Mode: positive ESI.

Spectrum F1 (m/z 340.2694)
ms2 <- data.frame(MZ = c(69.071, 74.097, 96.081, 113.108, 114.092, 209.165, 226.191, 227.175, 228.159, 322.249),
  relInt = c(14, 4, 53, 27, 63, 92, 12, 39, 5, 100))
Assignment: By mass alone: 114.092 C6H12NO+, 113.108 C6H13N2+, 96.081 C6H10N+. Eluted at 3.0 min.

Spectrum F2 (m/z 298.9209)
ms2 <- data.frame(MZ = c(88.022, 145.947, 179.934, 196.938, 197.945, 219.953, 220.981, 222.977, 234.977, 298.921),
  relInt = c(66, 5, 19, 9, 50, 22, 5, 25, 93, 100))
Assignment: Reads as inorganic or metal-containing ion. (p = 0.80). Eluted at 3.2 min.

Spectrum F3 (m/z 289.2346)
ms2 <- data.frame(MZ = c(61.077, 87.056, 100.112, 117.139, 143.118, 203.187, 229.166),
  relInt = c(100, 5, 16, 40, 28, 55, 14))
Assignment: Likely formula C12H28N6O2 ([M+H]+, ion C12H29N6O2+). (p = 0.70). Eluted at 2.9 min.
Structure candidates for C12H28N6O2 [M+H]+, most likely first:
CN(C)NC(=O)NCCCCCCNC(=O)NN(C)C (0.42)
NCCNC(=O)NCCCCCCNC(=O)NCCN (0.20)
none of these (0.38)
Annotated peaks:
61.077 = C2H9N2+
87.056 = C3H7N2O+
100.112 = C6H14N+ (C6H15N5O2 lost)
117.139 = C6H17N2+ (C6H12N4O2 lost)
143.118 = C7H15N2O+ (C5H14N4O lost)
203.187 = C9H23N4O+ (C3H6N2O lost)
229.166 = C10H21N4O2+ (C2H8N2 lost)

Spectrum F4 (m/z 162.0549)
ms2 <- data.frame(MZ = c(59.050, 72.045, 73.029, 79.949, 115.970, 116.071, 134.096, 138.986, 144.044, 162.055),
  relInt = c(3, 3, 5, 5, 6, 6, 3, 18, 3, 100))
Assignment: Tentative composition C9H8NO2+. Eluted at 3.2 min.

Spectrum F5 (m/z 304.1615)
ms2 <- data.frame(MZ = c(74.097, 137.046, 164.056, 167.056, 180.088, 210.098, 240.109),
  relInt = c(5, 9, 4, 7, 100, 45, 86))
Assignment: No annotation. Eluted at 3.1 min.

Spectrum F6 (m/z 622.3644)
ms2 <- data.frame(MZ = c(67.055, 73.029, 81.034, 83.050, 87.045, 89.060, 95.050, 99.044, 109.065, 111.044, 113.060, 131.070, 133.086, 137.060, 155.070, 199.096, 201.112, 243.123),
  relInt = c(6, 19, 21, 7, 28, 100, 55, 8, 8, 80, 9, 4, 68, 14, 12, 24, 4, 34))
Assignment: By mass alone: 155.070 C8H11O3+, 133.086 C6H13O3+, 113.060 C6H9O2+, 111.044 C6H7O2+, 109.065 C7H9O+, 99.044 C5H7O2+, 95.050 C6H7O+, 89.060 C4H9O2+, 87.045 C4H7O2+, 83.050 C5H7O+, 81.034 C5H5O+, 73.029 C3H5O2+. Commonly read as 133.086 (polyethylene glycol unit), 89.060 (polyethylene glycol unit), though other structures fit. Ranked ion formulas (unconfirmed): C26H56NO15+ (score 0.34, explains 95%). Eluted at 3.2 min.

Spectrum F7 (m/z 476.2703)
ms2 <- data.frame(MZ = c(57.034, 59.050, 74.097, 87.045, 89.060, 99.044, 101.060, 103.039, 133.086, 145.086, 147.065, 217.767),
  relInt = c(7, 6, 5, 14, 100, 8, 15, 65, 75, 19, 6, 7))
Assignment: Likely formula C19H38O12 ([M+NH4]+, ion C19H42NO12+). (p = 0.86). Eluted at 3.0 min.
Annotated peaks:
57.034 = C3H5O+
59.050 = C3H7O+
87.045 = C4H7O2+
89.060 = C4H9O2+
99.044 = C5H7O2+
101.060 = C5H9O2+
103.039 = C4H7O3+
133.086 = C6H13O3+
145.086 = C7H13O3+
147.065 = C6H11O4+

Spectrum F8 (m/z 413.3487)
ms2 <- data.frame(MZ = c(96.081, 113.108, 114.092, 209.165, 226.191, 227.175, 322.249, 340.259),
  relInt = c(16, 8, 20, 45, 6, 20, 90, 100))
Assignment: Ranked ion formulas (unconfirmed): C22H45N4O3+ (score 0.64, explains 78%). If right, neutral C22H44N4O3, [M+H]+. Assuming C22H45N4O3+: assigned ions: 340.259 C18H34N3O3+, 227.175 C12H23N2O2+, 226.191 C12H24N3O+, 209.165 C12H21N2O+, 114.092 C6H12NO+, 113.108 C6H13N2+, 96.081 C6H10N+. Eluted at 3.0 min.

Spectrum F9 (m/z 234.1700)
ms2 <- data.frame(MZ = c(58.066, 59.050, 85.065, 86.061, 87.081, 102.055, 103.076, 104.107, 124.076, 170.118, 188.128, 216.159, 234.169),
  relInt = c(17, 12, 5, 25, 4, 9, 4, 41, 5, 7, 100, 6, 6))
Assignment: Tentatively N-(3-ethoxypropyl)-2,4-dihydroxy-3,3-dimethylbutanamide, CCOCCCNC(=O)C(O)C(C)(C)CO (C11H23NO4, [M+H]+). Class: Organooxygen compounds. (p = 0.67). Eluted at 3.2 min.
Structure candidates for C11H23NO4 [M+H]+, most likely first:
N-(3-ethoxypropyl)-2,4-dihydroxy-3,3-dimethylbutanamide, CCOCCCNC(=O)C(O)C(C)(C)CO (0.67)
2,4-dihydroxy-N-(4-hydroxypentyl)-3,3-dimethylbutanamide, CC(O)CCCNC(=O)C(O)C(C)(C)CO (0.05)
none of these (0.28)
Annotated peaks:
58.066 = C3H8N+ (C8H16O4 lost)
59.050 = C3H7O+ (C8H17NO3 lost)
85.065 = C5H9O+ (C6H15NO3 lost)
86.061 = C4H8NO+ (C7H16O3 lost)
87.081 = C5H11O+ (C6H13NO3 lost)
102.055 = C4H8NO2+ (C7H16O2 lost)
103.076 = C5H11O2+ (C6H13NO2 lost)
104.107 = C5H14NO+ (C6H10O3 lost)
124.076 = C7H10NO+ (C4H14O3 lost)
170.118 = C9H16NO2+ (C2H8O2 lost)
188.128 = C9H18NO3+ (C2H6O lost)
216.159 = C11H22NO3+ (H2O lost)
234.169 = C11H24NO4+ precursor

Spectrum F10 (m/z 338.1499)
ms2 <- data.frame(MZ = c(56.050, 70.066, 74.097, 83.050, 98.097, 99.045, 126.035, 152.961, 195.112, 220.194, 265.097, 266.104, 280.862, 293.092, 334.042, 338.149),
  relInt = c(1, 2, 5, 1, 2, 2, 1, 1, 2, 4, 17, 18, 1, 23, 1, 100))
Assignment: [M+H]+ of C19H19N3O3, probably Zolpidem carboxylic acid, Cc1ccc2nc(-c3ccc(C(=O)O)cc3)c(CC(=O)N(C)C)n2c1. Class: Azoles. (p = 0.81). Eluted at 2.9 min.
Structure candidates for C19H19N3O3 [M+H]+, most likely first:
Zolpidem carboxylic acid, Cc1ccc2nc(-c3ccc(C(=O)O)cc3)c(CC(=O)N(C)C)n2c1 (0.81)
Cc1ccc(-c2nc3ccc(C(=O)O)cn3c2CC(=O)N(C)C)cc1 (0.09)
none of these (0.10)
Annotated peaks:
56.050 = C3H6N+
70.066 = C4H8N+
74.097 = C4H12N+
83.050 = C5H7O+
98.097 = C6H12N+
99.045 = C5H7O2+
195.112 = C10H15N2O2+ (C9H5NO lost)
265.097 = C16H13N2O2+ (C3H7NO lost)
293.092 = C17H13N2O3+ (C2H7N lost)
338.149 = C19H20N3O3+ precursor

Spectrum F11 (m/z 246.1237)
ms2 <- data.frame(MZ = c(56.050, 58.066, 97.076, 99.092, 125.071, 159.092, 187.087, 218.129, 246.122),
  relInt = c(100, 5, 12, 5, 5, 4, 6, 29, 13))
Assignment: Tentatively Cc1c(N(C)C=O)c(=O)n(-c2ccccc2)n1C (C13H15N3O2, [M+H]+). Class: Azoles. (p = 0.63). Eluted at 3.2 min.
Structure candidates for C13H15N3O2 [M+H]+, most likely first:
Cc1c(N(C)C=O)c(=O)n(-c2ccccc2)n1C (0.63)
CN(C)c1c(C=O)n(C)n(-c2ccccc2)c1=O (0.03)
none of these (0.34)
Annotated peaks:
56.050 = C3H6N+ (C10H10N2O2 lost)
58.066 = C3H8N+ (C10H8N2O2 lost)
97.076 = C5H9N2+ (C8H7NO2 lost)
99.092 = C5H11N2+ (C8H5NO2 lost)
125.071 = C6H9N2O+ (C7H7NO lost)
159.092 = C10H11N2+ (C3H5NO2 lost)
187.087 = C11H11N2O+ (C2H5NO lost)
218.129 = C12H16N3O+ (CO lost)
246.122 = C13H16N3O2+ precursor

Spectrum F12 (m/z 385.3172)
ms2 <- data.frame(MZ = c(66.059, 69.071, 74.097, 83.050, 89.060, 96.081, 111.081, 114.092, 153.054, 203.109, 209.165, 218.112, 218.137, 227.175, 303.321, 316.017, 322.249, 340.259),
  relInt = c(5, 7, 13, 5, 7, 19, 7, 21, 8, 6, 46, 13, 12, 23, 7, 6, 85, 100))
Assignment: Precursor loses C2H7N to 340.259. Ranked ion formulas (unconfirmed): C20H41N4O3+ (score 0.59, explains 65%). If right, neutral C20H40N4O3, [M+H]+. Assuming C20H41N4O3+: assigned ions: 340.259 C18H34N3O3+, 322.249 C18H32N3O2+, 227.175 C12H23N2O2+, 209.165 C12H21N2O+, 114.092 C6H12NO+, 111.081 C7H11O+, 96.081 C6H10N+, 83.050 C5H7O+, 74.097 C4H12N+, 69.071 C5H9+. Eluted at 3.1 min.

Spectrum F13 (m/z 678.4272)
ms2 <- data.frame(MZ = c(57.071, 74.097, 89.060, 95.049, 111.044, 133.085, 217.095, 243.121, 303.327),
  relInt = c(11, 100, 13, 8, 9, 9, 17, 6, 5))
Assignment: By mass alone: 111.044 C6H7O2+, 95.049 C6H7O+, 89.060 C4H9O2+. Eluted at 3.2 min.

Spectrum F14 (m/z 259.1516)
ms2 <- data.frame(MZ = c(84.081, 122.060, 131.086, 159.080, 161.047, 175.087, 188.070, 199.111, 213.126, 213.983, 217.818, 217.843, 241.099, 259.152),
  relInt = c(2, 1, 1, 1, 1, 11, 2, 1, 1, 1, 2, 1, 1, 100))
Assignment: By mass alone: 131.086 C10H11+, 122.060 C7H8NO+, 84.081 C5H10N+. Commonly read as 84.081 (lysine or pipecolate immonium), though other structures fit. Eluted at 3.0 min.

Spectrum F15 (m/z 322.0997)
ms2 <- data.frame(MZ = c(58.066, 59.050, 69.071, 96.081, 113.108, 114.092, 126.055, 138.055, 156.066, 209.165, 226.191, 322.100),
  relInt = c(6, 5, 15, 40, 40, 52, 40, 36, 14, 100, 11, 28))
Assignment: By mass alone: 156.066 C7H10NO3+, 138.055 C7H8NO2+, 126.055 C6H8NO2+, 114.092 C6H12NO+, 113.108 C6H13N2+, 96.081 C6H10N+. Eluted at 3.0 min.

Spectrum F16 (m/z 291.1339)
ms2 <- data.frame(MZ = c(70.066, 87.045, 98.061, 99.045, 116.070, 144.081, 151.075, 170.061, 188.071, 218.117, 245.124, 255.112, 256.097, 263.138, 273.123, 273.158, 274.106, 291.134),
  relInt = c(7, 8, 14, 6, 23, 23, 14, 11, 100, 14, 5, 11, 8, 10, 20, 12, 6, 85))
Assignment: [M+H]+ of C15H18N2O4, probably O=C(O)CCCNC(Cc1c[nH]c2ccccc12)C(=O)O. (p = 0.84). Eluted at 3.0 min.
Structure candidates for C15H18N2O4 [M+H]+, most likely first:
O=C(O)CCCNC(Cc1c[nH]c2ccccc12)C(=O)O (0.84)
O=C(O)CCC(NCCc1c[nH]c2ccccc12)C(=O)O (0.06)
none of these (0.10)
Annotated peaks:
70.066 = C4H8N+
87.045 = C4H7O2+
98.061 = C5H8NO+ (C10H11NO3 lost)
99.045 = C5H7O2+ (C10H12N2O2 lost)
116.070 = C5H10NO2+ (C10H9NO2 lost)
144.081 = C10H10N+ (C5H9NO4 lost)
151.075 = C9H11O2+ (C6H8N2O2 lost)
170.061 = C11H8NO+ (C4H11NO3 lost)
188.071 = C11H10NO2+ (C4H9NO2 lost)
218.117 = C13H16NO2+ (C2H3NO2 lost)
256.097 = C15H14NO3+ (H2O + NH3 lost)
291.134 = C15H19N2O4+ precursor

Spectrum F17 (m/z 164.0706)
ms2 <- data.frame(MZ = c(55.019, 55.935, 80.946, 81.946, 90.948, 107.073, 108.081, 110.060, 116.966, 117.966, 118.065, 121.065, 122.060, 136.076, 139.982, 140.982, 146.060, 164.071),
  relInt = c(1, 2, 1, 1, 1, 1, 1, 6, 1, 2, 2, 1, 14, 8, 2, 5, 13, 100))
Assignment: Likely formula C9H9NO2 ([M+H]+, ion C9H10NO2+). (p = 0.88). Eluted at 3.1 min.
Structure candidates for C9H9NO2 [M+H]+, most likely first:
O=C1CCc2cc(O)ccc2N1 (0.30)
5-hydroxy-3,4-dihydro-2(1h)-quinolinone, O=C1CCc2c(O)cccc2N1 (0.17)
7-Hydroxy-3,4-dihydrocarbostyril, O=C1CCc2ccc(O)cc2N1 (0.17)
O=C1CCc2cccc(O)c2N1 (0.04)
none of these (0.32)
Annotated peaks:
55.019 = C3H3O+ (C6H7NO lost)
108.081 = C7H10N+ (C2O2 lost)
110.060 = C6H8NO+ (C3H2O lost)
118.065 = C8H8N+ (CH2O2 lost)
121.065 = C8H9O+ (HNCO lost)
122.060 = C7H8NO+ (C2H2O lost)
136.076 = C8H10NO+ (CO lost)
146.060 = C9H8NO+ (H2O lost)
164.071 = C9H10NO2+ precursor

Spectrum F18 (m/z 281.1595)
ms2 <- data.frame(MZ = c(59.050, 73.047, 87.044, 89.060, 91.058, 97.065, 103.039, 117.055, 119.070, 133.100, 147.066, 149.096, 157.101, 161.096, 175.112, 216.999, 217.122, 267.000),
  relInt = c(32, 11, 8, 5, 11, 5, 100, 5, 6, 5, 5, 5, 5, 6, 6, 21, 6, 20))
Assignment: Likely formula C12H24O7 ([M+H]+, ion C12H25O7+). (p = 0.74). Eluted at 3.0 min.
Annotated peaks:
59.050 = C3H7O+
87.044 = C4H7O2+ (C8H18O5 lost)
89.060 = C4H9O2+ (C8H16O5 lost)
97.065 = C6H9O+ (C6H16O6 lost)
103.039 = C4H7O3+ (C8H18O4 lost)
117.055 = C5H9O3+ (C7H16O4 lost)
119.070 = C5H11O3+ (C7H14O4 lost)
147.066 = C6H11O4+ (C6H14O3 lost)
149.096 = C10H13O+ (C2H12O6 lost)
161.096 = C11H13O+ (CH12O6 lost)

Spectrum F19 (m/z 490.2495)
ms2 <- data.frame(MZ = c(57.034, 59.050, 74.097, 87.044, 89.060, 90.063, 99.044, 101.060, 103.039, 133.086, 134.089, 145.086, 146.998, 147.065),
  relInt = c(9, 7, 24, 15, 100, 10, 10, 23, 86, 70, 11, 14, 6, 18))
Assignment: Tentative composition C19H40NO13+. (p = 0.83). Eluted at 3.1 min.
Annotated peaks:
57.034 = C3H5O+
59.050 = C3H7O+
87.044 = C4H7O2+
89.060 = C4H9O2+
99.044 = C5H7O2+
101.060 = C5H9O2+
103.039 = C4H7O3+
133.086 = C6H13O3+
145.086 = C7H13O3+
147.065 = C6H11O4+

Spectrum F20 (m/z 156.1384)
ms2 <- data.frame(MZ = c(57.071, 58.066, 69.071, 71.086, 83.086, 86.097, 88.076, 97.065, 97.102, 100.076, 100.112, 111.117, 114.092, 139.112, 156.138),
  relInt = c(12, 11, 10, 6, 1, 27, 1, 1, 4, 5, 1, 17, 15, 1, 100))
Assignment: Probably FA 9:1 amide, C9H17NO, as [M+H]+. (p = 0.78). Eluted at 3.2 min.
Annotated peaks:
57.071 = C4H9+ (C5H9NO lost)
58.066 = C3H8N+ (C6H10O lost)
69.071 = C5H9+ (C4H9NO lost)
71.086 = C5H11+ (C4H7NO lost)
83.086 = C6H11+ (C3H7NO lost)
86.097 = C5H12N+ (C4H6O lost)
88.076 = C4H10NO+ (C5H8 lost)
97.065 = C6H9O+ (C3H9N lost)
97.102 = C7H13+ (C2H5NO lost)
100.076 = C5H10NO+ (C4H8 lost)
100.112 = C6H14N+ (C3H4O lost)
111.117 = C8H15+ (CH3NO lost)
114.092 = C6H12NO+ (C3H6 lost)
139.112 = C9H15O+ (NH3 lost)
156.138 = C9H18NO+ precursor

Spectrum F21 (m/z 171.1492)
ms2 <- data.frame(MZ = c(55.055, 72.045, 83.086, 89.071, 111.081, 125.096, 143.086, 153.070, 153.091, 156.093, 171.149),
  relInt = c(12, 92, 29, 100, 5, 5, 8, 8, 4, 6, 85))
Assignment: Tentatively 3-Cyclohexyl-1,1-dimethylurea, CN(C)C(=O)NC1CCCCC1 or a related isomer (C9H18N2O, [M+H]+). (p = 0.56). Eluted at 3.0 min.
Structure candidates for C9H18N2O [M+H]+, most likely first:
3-Cyclohexyl-1,1-dimethylurea, CN(C)C(=O)NC1CCCCC1 (0.32)
none of these (0.68)
Annotated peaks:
55.055 = C4H7+ (C5H12N2O lost)
72.045 = C3H6NO+ (C6H13N lost)
83.086 = C6H11+ (C3H8N2O lost)
89.071 = C3H9N2O+ (C6H10 lost)
111.081 = C7H11O+ (C2H8N2 lost)
125.096 = C8H13O+ (CH6N2 lost)
171.149 = C9H19N2O+ precursor

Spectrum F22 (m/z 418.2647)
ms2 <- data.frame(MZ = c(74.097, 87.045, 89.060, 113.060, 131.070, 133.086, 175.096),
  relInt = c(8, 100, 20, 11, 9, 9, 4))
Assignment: Tentatively COC(O)COCCOCCOCCOCCOCCOCCOCCO or a related isomer (C17H36O10, [M+NH4]+). (p = 0.50). Eluted at 3.0 min.
Structure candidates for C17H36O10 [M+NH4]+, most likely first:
COC(O)COCCOCCOCCOCCOCCOCCOCCO (0.17)
none of these (0.83)
Annotated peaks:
87.045 = C4H7O2+
89.060 = C4H9O2+
113.060 = C6H9O2+
131.070 = C6H11O3+
133.086 = C6H13O3+
175.096 = C8H15O4+

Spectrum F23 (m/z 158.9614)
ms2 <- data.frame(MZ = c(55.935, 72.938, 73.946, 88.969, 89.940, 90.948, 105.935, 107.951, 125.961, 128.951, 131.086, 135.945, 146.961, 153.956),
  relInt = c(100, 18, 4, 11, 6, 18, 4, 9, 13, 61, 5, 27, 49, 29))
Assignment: Reads as inorganic or metal-containing ion. (p = 0.80). Eluted at 3.3 min.

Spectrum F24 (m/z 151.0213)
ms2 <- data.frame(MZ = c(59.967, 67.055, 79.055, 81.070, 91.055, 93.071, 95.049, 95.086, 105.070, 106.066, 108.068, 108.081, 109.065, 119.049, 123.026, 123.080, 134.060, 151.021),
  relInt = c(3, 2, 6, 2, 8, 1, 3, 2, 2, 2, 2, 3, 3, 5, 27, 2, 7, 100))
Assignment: Tentative composition C8H7OS+. (p = 0.54). Eluted at 3.2 min.
Structure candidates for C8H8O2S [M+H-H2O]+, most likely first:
2-methylsulfanylbenzoic acid, CSc1ccccc1C(=O)O (0.31)
none of these (0.69)
Annotated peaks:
79.055 = C6H7+ (C2OS lost)
91.055 = C7H7+ (COS lost)
119.049 = C8H7O+ (S lost)
123.026 = C7H7S+ (CO lost)
151.021 = C8H7OS+ precursor

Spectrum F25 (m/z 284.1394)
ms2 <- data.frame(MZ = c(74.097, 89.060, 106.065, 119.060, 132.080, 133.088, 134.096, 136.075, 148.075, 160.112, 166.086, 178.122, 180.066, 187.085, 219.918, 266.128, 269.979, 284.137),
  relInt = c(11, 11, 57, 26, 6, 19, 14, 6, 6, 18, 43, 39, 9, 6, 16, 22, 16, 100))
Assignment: By mass alone: 134.096 C9H12N+, 119.060 C7H7N2+, 106.065 C7H8N+, 74.097 C4H12N+. Eluted at 2.9 min.

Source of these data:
Source given for the study: environmental samples
MS platform: Q Exactive HF
Preparation in this study: Solid phase extraction of river water on C18, HLB or PPL cartridges; analysis by LC-MS/MS on a Q Exactive HF.
Sample: extract: PPL solid phase extraction; material: river water dissolved organic matter
Dataset: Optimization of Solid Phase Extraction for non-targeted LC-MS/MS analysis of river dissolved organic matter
